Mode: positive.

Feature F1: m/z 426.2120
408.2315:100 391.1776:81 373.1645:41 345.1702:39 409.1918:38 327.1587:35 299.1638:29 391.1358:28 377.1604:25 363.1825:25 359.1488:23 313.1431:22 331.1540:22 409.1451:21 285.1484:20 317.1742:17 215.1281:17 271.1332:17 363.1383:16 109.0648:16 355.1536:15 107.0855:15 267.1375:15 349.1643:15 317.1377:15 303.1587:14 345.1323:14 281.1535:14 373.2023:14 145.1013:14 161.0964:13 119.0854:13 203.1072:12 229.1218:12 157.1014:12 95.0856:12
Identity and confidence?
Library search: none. No confident formula. By mass alone: 157.1014 C12H13+, 145.1013 C11H13+, 119.0854 C9H11+, 109.0648 C7H9O+, 107.0855 C8H11+, 95.0856 C7H11+. Observed at 6.3 min.

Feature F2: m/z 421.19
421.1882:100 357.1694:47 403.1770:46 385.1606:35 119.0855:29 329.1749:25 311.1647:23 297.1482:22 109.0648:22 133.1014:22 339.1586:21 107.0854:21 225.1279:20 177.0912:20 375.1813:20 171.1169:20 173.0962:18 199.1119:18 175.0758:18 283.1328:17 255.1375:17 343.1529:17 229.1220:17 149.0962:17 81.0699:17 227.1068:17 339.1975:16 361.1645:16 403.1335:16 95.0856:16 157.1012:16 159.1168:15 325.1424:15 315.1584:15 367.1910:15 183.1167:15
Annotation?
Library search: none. No confident formula. By mass alone: 171.1169 C13H15+, 159.1168 C12H15+, 157.1012 C12H13+, 149.0962 C10H13O+, 133.1014 C10H13+, 119.0855 C9H11+, 109.0648 C7H9O+, 107.0854 C8H11+, 95.0856 C7H11+, 81.0699 C6H9+. Observed at 6.3 min.

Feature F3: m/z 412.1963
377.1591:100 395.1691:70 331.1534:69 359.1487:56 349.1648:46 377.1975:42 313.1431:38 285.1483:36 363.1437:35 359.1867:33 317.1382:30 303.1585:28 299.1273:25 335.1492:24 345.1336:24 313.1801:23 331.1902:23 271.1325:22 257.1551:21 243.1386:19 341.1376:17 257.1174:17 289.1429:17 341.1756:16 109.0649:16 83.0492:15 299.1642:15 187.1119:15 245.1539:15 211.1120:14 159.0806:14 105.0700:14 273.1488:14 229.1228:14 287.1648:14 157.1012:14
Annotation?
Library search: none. No confident formula. By mass alone: 157.1012 C12H13+, 109.0649 C7H9O+, 105.0700 C8H9+, 83.0492 C5H7O+. Observed at 6.4 min.

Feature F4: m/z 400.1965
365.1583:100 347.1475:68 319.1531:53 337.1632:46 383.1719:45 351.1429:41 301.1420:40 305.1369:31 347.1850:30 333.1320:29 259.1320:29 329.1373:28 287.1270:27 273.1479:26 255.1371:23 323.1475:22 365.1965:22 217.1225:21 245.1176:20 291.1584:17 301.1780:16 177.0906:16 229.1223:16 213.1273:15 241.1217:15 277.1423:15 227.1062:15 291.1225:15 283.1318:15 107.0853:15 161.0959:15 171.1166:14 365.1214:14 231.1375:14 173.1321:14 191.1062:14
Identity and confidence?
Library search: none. No confident formula. By mass alone: 173.1321 C13H17+, 171.1166 C13H15+, 107.0853 C8H11+. Observed at 6.2 min.

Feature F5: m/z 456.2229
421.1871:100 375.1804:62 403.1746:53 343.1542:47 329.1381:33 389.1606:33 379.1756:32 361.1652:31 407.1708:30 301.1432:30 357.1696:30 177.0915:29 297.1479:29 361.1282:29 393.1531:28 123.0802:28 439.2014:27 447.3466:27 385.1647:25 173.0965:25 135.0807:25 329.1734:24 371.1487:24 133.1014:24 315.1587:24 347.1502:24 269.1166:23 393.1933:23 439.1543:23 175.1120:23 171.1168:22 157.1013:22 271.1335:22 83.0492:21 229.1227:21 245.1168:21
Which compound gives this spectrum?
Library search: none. No confident formula. By mass alone: 171.1168 C13H15+, 157.1013 C12H13+, 135.0807 C9H11O+, 133.1014 C10H13+, 123.0802 C8H11O+, 83.0492 C5H7O+. Observed at 6.4 min.

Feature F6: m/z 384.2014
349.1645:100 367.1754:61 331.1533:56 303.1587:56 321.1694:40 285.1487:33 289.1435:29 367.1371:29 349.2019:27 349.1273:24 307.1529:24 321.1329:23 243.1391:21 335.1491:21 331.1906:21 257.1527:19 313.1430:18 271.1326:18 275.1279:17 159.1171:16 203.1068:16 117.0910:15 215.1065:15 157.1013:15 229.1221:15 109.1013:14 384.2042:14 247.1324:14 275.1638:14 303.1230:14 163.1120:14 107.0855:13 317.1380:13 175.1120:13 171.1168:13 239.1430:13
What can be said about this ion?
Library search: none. No confident formula. By mass alone: 171.1168 C13H15+, 163.1120 C11H15O+, 159.1171 C12H15+, 157.1013 C12H13+, 117.0910 C6H13O2+, 109.1013 C8H13+, 107.0855 C8H11+. Observed at 6.4 min.

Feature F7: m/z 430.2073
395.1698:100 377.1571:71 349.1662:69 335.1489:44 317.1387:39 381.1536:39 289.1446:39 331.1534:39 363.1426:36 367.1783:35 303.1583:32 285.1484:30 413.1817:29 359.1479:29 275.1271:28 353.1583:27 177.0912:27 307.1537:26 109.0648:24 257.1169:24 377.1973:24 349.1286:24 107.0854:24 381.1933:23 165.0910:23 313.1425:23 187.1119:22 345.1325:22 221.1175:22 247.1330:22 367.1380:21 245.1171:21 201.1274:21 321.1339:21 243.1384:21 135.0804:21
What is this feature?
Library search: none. No confident formula. By mass alone: 135.0804 C9H11O+, 109.0648 C7H9O+, 107.0854 C8H11+. Observed at 6.3 min.

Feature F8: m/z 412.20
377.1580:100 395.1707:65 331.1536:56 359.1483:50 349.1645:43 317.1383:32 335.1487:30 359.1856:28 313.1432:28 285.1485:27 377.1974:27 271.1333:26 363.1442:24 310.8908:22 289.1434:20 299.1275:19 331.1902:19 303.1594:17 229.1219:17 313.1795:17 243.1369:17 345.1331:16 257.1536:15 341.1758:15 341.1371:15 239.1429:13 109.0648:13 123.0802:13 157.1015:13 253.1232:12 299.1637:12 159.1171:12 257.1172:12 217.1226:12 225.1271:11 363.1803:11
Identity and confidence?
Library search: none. No confident formula. By mass alone: 159.1171 C12H15+, 157.1015 C12H13+, 123.0802 C8H11O+, 109.0648 C7H9O+. Observed at 6.3 min.

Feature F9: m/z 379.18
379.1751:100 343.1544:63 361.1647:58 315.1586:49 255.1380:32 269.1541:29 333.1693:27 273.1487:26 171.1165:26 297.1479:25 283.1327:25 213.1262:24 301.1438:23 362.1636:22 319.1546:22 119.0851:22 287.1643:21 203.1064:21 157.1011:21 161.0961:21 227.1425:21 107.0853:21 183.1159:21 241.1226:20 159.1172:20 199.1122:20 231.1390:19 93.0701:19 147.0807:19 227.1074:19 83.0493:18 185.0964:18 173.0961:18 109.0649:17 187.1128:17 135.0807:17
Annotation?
Reads as calcium adduct ion (CaC16H34NO4Cl+). Estimated probability 0.55. Observed at 6.2 min.

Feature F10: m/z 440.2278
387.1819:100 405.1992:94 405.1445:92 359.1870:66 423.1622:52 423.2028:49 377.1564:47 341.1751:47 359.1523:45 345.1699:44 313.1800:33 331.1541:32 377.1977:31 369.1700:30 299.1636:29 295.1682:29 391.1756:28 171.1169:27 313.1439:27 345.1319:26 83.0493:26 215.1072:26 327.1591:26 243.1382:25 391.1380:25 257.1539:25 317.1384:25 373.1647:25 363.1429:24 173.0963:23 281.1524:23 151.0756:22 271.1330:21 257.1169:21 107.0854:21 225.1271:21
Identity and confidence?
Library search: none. No confident formula. By mass alone: 171.1169 C13H15+, 151.0756 C9H11O2+, 107.0854 C8H11+, 83.0493 C5H7O+. Observed at 6.4 min.

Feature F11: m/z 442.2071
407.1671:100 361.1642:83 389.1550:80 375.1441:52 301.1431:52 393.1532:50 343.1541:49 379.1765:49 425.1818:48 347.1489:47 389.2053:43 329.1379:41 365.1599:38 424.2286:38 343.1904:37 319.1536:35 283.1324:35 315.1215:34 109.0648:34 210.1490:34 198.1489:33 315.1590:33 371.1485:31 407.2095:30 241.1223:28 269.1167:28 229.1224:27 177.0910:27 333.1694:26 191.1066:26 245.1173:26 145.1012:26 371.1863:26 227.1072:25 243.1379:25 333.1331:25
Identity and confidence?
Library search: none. No confident formula. By mass alone: 145.1012 C11H13+, 109.0648 C7H9O+. Observed at 6.3 min.

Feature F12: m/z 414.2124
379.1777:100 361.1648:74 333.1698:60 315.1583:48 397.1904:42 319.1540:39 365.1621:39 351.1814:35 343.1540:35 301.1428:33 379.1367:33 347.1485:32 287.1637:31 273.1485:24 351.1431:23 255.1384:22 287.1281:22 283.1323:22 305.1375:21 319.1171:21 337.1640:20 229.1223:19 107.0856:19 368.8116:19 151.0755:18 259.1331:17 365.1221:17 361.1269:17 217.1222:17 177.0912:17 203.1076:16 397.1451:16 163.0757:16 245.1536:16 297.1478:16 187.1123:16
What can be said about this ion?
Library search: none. No confident formula. By mass alone: 151.0755 C9H11O2+, 107.0856 C8H11+. Observed at 6.3 min.

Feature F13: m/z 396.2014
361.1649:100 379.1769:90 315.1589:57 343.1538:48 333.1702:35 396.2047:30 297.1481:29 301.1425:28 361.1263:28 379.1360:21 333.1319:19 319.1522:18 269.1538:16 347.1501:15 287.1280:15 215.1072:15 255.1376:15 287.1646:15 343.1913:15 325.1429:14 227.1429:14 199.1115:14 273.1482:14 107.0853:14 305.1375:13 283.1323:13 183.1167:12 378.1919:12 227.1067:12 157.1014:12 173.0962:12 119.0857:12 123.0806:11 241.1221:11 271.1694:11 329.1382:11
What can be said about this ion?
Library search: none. No confident formula. By mass alone: 157.1014 C12H13+, 123.0806 C8H11O+, 119.0857 C9H11+, 107.0853 C8H11+. Observed at 6.2 min.

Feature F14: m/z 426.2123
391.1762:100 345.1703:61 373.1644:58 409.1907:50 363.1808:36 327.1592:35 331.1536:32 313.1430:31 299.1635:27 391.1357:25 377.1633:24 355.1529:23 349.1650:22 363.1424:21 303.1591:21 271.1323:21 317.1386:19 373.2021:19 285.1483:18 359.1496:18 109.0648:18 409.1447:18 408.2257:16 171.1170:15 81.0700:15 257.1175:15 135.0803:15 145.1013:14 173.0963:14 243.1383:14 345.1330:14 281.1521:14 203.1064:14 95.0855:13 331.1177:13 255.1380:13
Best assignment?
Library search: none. No confident formula. By mass alone: 171.1170 C13H15+, 145.1013 C11H13+, 135.0803 C9H11O+, 109.0648 C7H9O+, 95.0855 C7H11+, 81.0700 C6H9+. Observed at 6.4 min.

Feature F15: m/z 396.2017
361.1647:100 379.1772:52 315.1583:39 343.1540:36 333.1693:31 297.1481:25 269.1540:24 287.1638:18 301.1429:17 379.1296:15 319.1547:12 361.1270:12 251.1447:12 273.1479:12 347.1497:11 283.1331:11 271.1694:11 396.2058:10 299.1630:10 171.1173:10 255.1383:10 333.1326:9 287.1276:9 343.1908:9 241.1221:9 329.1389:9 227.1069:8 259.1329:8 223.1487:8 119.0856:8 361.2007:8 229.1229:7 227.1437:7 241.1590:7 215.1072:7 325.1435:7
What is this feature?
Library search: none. No confident formula. By mass alone: 171.1173 C13H15+, 119.0856 C9H11+. Observed at 6.4 min.

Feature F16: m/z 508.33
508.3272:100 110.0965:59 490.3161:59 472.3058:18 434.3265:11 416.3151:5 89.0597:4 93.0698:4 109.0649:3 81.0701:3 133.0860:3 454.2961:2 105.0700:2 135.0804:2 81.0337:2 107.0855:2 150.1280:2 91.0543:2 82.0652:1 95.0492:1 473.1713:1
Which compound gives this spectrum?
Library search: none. No confident formula. By mass alone: 110.0965 C7H12N+, 109.0649 C7H9O+, 93.0698 C7H9+, 89.0597 C4H9O2+, 81.0701 C6H9+. Observed at 6.3 min.

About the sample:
Source given for the study: environmental samples
Acquired on: Q Exactive
Sample: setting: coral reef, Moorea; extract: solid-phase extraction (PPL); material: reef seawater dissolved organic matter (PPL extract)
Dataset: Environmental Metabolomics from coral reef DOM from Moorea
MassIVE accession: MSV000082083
